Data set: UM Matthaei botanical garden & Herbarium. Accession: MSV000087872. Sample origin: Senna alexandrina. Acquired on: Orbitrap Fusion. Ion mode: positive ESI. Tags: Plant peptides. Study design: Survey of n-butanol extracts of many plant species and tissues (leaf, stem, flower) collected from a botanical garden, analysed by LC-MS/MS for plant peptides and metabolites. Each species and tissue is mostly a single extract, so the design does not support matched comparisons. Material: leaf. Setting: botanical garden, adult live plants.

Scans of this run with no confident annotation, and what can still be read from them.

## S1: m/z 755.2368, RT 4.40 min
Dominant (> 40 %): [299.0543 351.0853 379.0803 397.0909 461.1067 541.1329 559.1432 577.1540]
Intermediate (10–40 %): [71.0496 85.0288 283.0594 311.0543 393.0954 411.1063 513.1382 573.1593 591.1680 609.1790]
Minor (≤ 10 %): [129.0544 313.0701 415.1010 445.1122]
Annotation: [M+H]+ of C34H42O19; a weak lead is COc1cc2oc(-c3ccc(OC4OC(CO)C(O)C(O)C4O)cc3)cc(=O)c2c(O)c1C1OC(CO)C(O)C(O)C1OC1OC(C)C(O)C(O)C1O or something close to it. Estimated probability 0.51.
Annotated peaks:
  609.1790 C28H33O15+
  577.1540 C27H29O14+
  573.1593 C28H29O13+
  559.1432 C27H27O13+
  513.1382 C26H25O11+
  461.1067 C22H21O11+
  445.1122 C22H21O10+
  415.1010 C21H19O9+
  411.1063 C22H19O8+
  397.0909 C21H17O8+
  393.0954 C22H17O7+
  379.0803 C21H15O7+
  351.0853 C20H15O6+
  311.0543 C17H11O6+
  299.0543 C16H11O6+
  283.0594 C16H11O5+
  129.0544 C6H9O3+
  85.0288 C4H5O2+
  71.0496 C4H7O+

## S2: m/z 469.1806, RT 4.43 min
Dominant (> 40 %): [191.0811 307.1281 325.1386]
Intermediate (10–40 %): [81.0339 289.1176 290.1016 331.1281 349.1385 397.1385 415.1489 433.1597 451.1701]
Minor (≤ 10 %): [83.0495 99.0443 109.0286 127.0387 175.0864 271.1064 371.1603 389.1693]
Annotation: Ion formula probably C21H29N2O10+. Estimated probability 0.85.
Annotated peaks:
  451.1701 C21H27N2O9+ (loss of H2O)
  433.1597 C21H25N2O8+ (loss of 2 H2O)
  415.1489 C21H23N2O7+ (loss of 3 H2O)
  397.1385 C21H21N2O6+ (loss of H8O4)
  389.1693 C20H25N2O6+ (loss of CH4O4)
  349.1385 C17H21N2O6+
  331.1281 C17H19N2O5+
  325.1386 C15H21N2O6+
  307.1281 C15H19N2O5+
  290.1016 C15H16NO5+
  289.1176 C15H17N2O4+
  191.0811 C10H11N2O2+
  109.0286 C6H5O2+
  83.0495 C5H7O+
  81.0339 C5H5O+

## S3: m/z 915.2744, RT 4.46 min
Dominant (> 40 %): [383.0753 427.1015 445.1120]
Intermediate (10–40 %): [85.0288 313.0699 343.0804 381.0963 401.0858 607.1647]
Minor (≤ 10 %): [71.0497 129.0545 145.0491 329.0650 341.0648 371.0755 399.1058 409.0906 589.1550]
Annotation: C40H51O24+; most likely C40H50O24 as [M+H]+. No structure assigned. Likely class: Flavonoids. Estimated probability 0.84.
Annotated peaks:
  607.1647 C28H31O15+
  445.1120 C22H21O10+
  427.1015 C22H19O9+
  409.0906 C22H17O8+
  401.0858 C20H17O9+
  399.1058 C21H19O8+
  383.0753 C20H15O8+
  381.0963 C21H17O7+
  371.0755 C19H15O8+
  343.0804 C18H15O7+
  341.0648 C18H13O7+
  329.0650 C17H13O7+
  145.0491 C6H9O4+
  129.0545 C6H9O3+
  85.0288 C4H5O2+
  71.0497 C4H7O+

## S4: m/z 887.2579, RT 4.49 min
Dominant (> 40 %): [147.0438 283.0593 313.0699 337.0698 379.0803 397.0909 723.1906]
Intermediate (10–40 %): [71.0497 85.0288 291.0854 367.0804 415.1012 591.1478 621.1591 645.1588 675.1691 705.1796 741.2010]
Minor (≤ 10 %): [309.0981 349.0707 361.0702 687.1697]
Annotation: C42H47O21+; most likely C42H46O21 as [M+H]+. No structure assigned. Estimated probability 0.89.
Annotated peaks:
  741.2010 C36H37O17+
  723.1906 C36H35O16+
  705.1796 C36H33O15+
  675.1691 C35H31O14+
  645.1588 C34H29O13+
  621.1591 C32H29O13+
  591.1478 C31H27O12+
  415.1012 C21H19O9+
  397.0909 C21H17O8+
  379.0803 C21H15O7+
  367.0804 C20H15O7+
  361.0702 C21H13O6+
  349.0707 C20H13O6+
  337.0698 C19H13O6+
  309.0981 C15H17O7+
  291.0854 C15H15O6+
  283.0593 C16H11O5+
  147.0438 C9H7O2+
  85.0288 C4H5O2+
  71.0497 C4H7O+

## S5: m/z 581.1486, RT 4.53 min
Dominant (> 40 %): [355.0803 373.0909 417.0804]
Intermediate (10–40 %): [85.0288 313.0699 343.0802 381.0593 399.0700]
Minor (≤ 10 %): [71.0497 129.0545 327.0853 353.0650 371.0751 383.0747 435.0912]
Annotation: Ion formula probably C26H29O15+. Estimated probability 0.51.
Annotated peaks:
  435.0912 C20H19O11+
  417.0804 C20H17O10+
  399.0700 C20H15O9+
  373.0909 C19H17O8+
  371.0751 C19H15O8+
  355.0803 C19H15O7+
  343.0802 C18H15O7+
  327.0853 C18H15O6+
  129.0545 C6H9O3+
  85.0288 C4H5O2+
  71.0497 C4H7O+

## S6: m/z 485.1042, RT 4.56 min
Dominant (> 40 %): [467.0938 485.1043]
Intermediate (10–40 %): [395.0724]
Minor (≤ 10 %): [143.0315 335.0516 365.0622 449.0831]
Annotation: [M+Na]+ of C22H22O11; probably Isoscoparin, COc1cc(-c2cc(=O)c3c(O)c(C4OC(CO)C(O)C(O)C4O)c(O)cc3o2)ccc1O or a near isomer. Estimated probability 0.79.
Chance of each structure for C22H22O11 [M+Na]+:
  Isoscoparin, COc1cc(-c2cc(=O)c3c(O)c(C4OC(CO)C(O)C(O)C4O)c(O)cc3o2)ccc1O 9%
  Swertiajaponin, COc1cc2oc(-c3ccc(O)c(O)c3)cc(=O)c2c(O)c1C1OC(CO)C(O)C(O)C1O 4%
  none of these 87%
Annotated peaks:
  485.1043 C22H22NaO11+ (precursor)
  467.0938 C22H20NaO10+ (loss of H2O)
  395.0724 C19H16NaO8+ (loss of C3H6O3)
  365.0622 C18H14NaO7+
  335.0516 C17H12NaO6+

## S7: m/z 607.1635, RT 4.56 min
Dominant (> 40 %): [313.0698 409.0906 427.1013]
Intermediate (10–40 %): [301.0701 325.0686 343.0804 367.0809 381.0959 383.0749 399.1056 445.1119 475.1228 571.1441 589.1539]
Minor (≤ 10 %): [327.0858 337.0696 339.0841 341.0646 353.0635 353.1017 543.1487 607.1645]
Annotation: C28H31O15+; most likely C28H30O15 as [M+H]+. No structure assigned. Estimated probability 0.85.
Annotated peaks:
  607.1645 C28H31O15+ (precursor)
  589.1539 C28H29O14+ (loss of H2O)
  571.1441 C28H27O13+ (loss of 2 H2O)
  543.1487 C27H27O12+ (loss of CH2O2 + H2O)
  475.1228 C23H23O11+
  445.1119 C22H21O10+
  427.1013 C22H19O9+
  409.0906 C22H17O8+
  383.0749 C20H15O8+
  381.0959 C21H17O7+
  367.0809 C20H15O7+
  353.1017 C20H17O6+
  343.0804 C18H15O7+
  341.0646 C18H13O7+
  337.0696 C19H13O6+
  327.0858 C18H15O6+
  301.0701 C16H13O6+

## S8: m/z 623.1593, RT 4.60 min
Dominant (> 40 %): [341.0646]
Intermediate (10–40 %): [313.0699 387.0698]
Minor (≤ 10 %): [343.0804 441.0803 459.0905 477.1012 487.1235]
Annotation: Ion formula probably C28H31O16+. Estimated probability 0.51.
Annotated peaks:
  477.1012 C22H21O12+
  441.0803 C22H17O10+
  387.0698 C19H15O9+
  343.0804 C18H15O7+
  341.0646 C18H13O7+

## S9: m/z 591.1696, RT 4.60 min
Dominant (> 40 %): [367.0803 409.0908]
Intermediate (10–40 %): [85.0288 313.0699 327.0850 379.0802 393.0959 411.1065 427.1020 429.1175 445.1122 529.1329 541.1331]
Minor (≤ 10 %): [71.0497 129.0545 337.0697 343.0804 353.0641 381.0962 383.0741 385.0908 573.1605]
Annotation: C28H31O14+; most likely C28H30O14 as [M+H]+. No structure assigned. Estimated probability 0.83.
Annotated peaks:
  573.1605 C28H29O13+ (loss of H2O)
  541.1331 C27H25O12+ (loss of CH6O2)
  529.1329 C26H25O12+ (loss of C2H6O2)
  445.1122 C22H21O10+
  429.1175 C22H21O9+
  427.1020 C22H19O9+
  411.1065 C22H19O8+
  409.0908 C22H17O8+
  393.0959 C22H17O7+
  385.0908 C20H17O8+
  381.0962 C21H17O7+
  379.0802 C21H15O7+
  367.0803 C20H15O7+
  353.0641 C19H13O7+
  343.0804 C18H15O7+
  337.0697 C19H13O6+
  327.0850 C18H15O6+
  129.0545 C6H9O3+
  85.0288 C4H5O2+
  71.0497 C4H7O+

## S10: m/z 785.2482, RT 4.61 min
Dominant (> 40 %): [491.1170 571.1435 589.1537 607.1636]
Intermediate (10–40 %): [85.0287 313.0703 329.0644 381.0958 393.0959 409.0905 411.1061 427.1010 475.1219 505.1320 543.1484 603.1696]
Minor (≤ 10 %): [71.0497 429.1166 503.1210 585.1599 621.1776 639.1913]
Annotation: Low-mass fragments fit 85.0287 C4H5O2+, 71.0497 C4H7O+.

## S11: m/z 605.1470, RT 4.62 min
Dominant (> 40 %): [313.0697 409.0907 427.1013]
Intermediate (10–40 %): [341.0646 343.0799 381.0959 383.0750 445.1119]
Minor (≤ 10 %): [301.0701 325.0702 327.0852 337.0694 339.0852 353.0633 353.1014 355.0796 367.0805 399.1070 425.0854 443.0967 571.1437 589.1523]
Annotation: C26H30NaO15+; most likely C26H30O15 as [M+Na]+. No structure assigned. Estimated probability 0.78.
Annotated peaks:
  425.0854 C20H18NaO9+
  409.0907 C20H18NaO8+
  353.0633 C17H14NaO7+

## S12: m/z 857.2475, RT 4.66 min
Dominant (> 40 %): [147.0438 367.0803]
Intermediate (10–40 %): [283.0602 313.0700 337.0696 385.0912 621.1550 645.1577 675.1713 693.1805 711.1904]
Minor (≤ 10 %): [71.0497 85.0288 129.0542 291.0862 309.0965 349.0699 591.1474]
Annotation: Ion formula probably C41H45O20+. Estimated probability 0.51.
Annotated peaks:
  711.1904 C35H35O16+
  693.1805 C35H33O15+
  675.1713 C35H31O14+
  645.1577 C34H29O13+
  591.1474 C31H27O12+
  385.0912 C20H17O8+
  367.0803 C20H15O7+
  349.0699 C20H13O6+
  337.0696 C19H13O6+
  309.0965 C15H17O7+
  291.0862 C15H15O6+
  283.0602 C16H11O5+
  147.0438 C9H7O2+
  85.0288 C4H5O2+
  71.0497 C4H7O+

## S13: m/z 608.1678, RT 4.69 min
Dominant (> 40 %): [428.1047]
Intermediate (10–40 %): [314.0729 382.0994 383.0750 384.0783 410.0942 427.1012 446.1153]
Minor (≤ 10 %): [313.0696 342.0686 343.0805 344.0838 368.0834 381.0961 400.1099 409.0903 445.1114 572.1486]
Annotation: Ion formula C28H31O15+; adduct and structure open. What was isolated is the M+1 isotope of that ion.

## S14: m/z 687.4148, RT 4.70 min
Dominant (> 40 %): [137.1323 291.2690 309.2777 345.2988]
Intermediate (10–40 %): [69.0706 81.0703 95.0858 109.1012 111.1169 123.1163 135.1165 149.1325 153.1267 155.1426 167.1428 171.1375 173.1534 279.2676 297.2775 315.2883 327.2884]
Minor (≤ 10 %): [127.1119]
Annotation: C32H63O15+; most likely C32H62O15 as [M+H]+. No structure assigned. Estimated probability 0.77.
Annotated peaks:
  345.2988 C20H41O4+
  327.2884 C20H39O3+
  315.2883 C19H39O3+
  309.2777 C20H37O2+
  297.2775 C19H37O2+
  291.2690 C20H35O+
  279.2676 C19H35O+
  173.1534 C10H21O2+
  171.1375 C10H19O2+
  167.1428 C11H19O+
  155.1426 C10H19O+
  153.1267 C10H17O+
  149.1325 C11H17+
  137.1323 C10H17+
  135.1165 C10H15+
  127.1119 C8H15O+
  123.1163 C9H15+
  111.1169 C8H15+
  109.1012 C8H13+
  95.0858 C7H11+
  81.0703 C6H9+
  69.0706 C5H9+

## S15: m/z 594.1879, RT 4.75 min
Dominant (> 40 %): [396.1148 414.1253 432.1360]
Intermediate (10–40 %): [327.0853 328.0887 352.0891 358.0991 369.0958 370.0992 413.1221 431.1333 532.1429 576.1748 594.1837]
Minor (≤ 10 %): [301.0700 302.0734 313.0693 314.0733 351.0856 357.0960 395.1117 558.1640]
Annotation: Neutral losses: C6H10O5 to 432.1360, C6H12O6 to 414.1253. Ranked ion formulas (unconfirmed): C33H28N3O8+ (94% of fragment height).

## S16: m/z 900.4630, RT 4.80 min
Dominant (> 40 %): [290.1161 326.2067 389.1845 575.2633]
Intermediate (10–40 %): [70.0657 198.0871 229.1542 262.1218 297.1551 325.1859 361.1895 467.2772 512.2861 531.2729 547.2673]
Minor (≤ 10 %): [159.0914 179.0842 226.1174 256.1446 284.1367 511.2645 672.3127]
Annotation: Low-mass fragments fit 159.0914 C10H11N2+, 70.0657 C4H8N+. Often a marker: 70.0657 (proline immonium); isomers are possible.

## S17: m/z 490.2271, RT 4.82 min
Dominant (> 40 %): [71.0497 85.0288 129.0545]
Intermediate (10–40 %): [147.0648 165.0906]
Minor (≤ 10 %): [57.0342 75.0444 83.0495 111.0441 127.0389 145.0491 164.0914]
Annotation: [M+NH4]+ of C22H32O11; a weak lead is Eugenol rutinoside, C=CCc1ccc(OC2OC(COC3OC(C)C(O)C(O)C3O)C(O)C(O)C2O)c(OC)c1 or something close to it. Estimated probability 0.52.
Chance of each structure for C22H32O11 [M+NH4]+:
  Eugenol rutinoside, C=CCc1ccc(OC2OC(COC3OC(C)C(O)C(O)C3O)C(O)C(O)C2O)c(OC)c1 35%
  none of these 65%
Annotated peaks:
  165.0906 C10H13O2+
  164.0914 C6H14NO4+
  147.0648 C6H11O4+
  129.0545 C6H9O3+
  127.0389 C6H7O3+
  111.0441 C6H7O2+
  85.0288 C4H5O2+
  83.0495 C5H7O+
  71.0497 C4H7O+

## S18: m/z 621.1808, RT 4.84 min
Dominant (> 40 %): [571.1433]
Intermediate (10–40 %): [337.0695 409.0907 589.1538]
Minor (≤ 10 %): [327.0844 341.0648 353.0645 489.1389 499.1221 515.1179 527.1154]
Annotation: Ion formula probably C29H33O15+. Estimated probability 0.64.
Chance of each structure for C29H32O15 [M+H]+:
  CC(=O)OC1C(O)C(C)OC(OC2C(O)C(CO)OC(c3c(O)cc(O)c4c(=O)cc(-c5ccc(O)cc5)oc34)C2O)C1O 7%
  CC(=O)OC1C(CO)OC(c2c(O)cc(O)c3c(=O)cc(-c4ccc(OC5OC(C)C(O)C(O)C5O)cc4)oc23)C(O)C1O 4%
  COc1cc2oc(-c3ccc(O)cc3)cc(=O)c2c(O)c1C1OC(CO)C(O)C(O)C1OC1OCC(OC(C)=O)C(O)C1O 3%
  Vitexin 2''-O-rhamnoside-4'''-acetate, CC(=O)OC1C(C)OC(OC2C(c3c(O)cc(O)c4c(=O)cc(-c5ccc(O)cc5)oc34)OC(CO)C(O)C2O)C(O)C1O 3%
  none of these 83%
Annotated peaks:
  589.1538 C28H29O14+ (loss of CH4O)
  571.1433 C28H27O13+ (loss of CH6O2)
  515.1179 C25H23O12+
  499.1221 C25H23O11+
  489.1389 C24H25O11+
  409.0907 C22H17O8+
  353.0645 C19H13O7+
  341.0648 C18H13O7+
  337.0695 C19H13O6+

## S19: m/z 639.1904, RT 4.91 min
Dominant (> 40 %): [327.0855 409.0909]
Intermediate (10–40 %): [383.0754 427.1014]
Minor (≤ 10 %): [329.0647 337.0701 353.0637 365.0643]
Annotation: Ion formula probably C29H35O16+. Estimated probability 0.63.
Annotated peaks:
  427.1014 C22H19O9+
  383.0754 C20H15O8+
  337.0701 C19H13O6+
  329.0647 C17H13O7+
  327.0855 C18H15O6+

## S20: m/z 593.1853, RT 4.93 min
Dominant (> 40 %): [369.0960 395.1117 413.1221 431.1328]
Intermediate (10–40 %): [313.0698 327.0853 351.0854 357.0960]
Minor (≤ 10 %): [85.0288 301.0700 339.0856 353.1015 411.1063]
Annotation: C28H33O14+; most likely C28H32O14 as [M+H]+. No structure assigned. Estimated probability 1.00.
Chance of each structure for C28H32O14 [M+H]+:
  COc1cc(-c2cc(=O)c3c(O)c(C4CC(O)C(O)C(C)O4)c(OC4OC(CO)C(O)C(O)C4O)cc3o2)ccc1O 18%
  Torosaflavone B 3'-O-glucopyranoside, COc1ccc(-c2cc(=O)c3c(O)c(C4CC(O)C(O)C(C)O4)c(O)cc3o2)cc1OC1OC(CO)C(O)C(O)C1O 5%
  none of these 77%
Annotated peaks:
  431.1328 C22H23O9+
  413.1221 C22H21O8+
  411.1063 C22H19O8+
  395.1117 C22H19O7+
  369.0960 C20H17O7+
  357.0960 C19H17O7+
  351.0854 C20H15O6+
  339.0856 C19H15O6+
  327.0853 C18H15O6+
  301.0700 C16H13O6+

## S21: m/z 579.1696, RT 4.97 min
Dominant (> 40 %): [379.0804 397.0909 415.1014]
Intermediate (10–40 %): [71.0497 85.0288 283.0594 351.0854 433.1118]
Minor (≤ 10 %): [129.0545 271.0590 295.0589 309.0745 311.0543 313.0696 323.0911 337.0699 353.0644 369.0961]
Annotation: [M+H]+ of C27H30O14; a weak lead is isovitexin 2''-O-rhamnoside, CC1OC(OC2C(c3c(O)cc4oc(-c5ccc(O)cc5)cc(=O)c4c3O)OC(CO)C(O)C2O)C(O)C(O)C1O or something close to it. Estimated probability 0.68.
Annotated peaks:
  433.1118 C21H21O10+
  415.1014 C21H19O9+
  397.0909 C21H17O8+
  369.0961 C20H17O7+
  353.0644 C19H13O7+
  351.0854 C20H15O6+
  337.0699 C19H13O6+
  311.0543 C17H11O6+
  283.0594 C16H11O5+
  271.0590 C15H11O5+
  129.0545 C6H9O3+
  85.0288 C4H5O2+
  71.0497 C4H7O+

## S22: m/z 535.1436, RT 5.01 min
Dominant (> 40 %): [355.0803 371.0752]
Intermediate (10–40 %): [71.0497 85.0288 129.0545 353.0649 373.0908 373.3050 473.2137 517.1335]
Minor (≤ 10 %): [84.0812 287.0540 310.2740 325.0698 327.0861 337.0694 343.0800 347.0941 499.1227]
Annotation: C25H27O13+; most likely C25H26O13 as [M+H]+. No structure assigned. Estimated probability 0.85.
Annotated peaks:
  517.1335 C25H25O12+ (loss of H2O)
  499.1227 C25H23O11+ (loss of 2 H2O)
  373.0908 C19H17O8+
  371.0752 C19H15O8+
  355.0803 C19H15O7+
  353.0649 C19H13O7+
  337.0694 C19H13O6+
  325.0698 C18H13O6+
  287.0540 C15H11O6+
  129.0545 C6H9O3+
  85.0288 C4H5O2+
  71.0497 C4H7O+
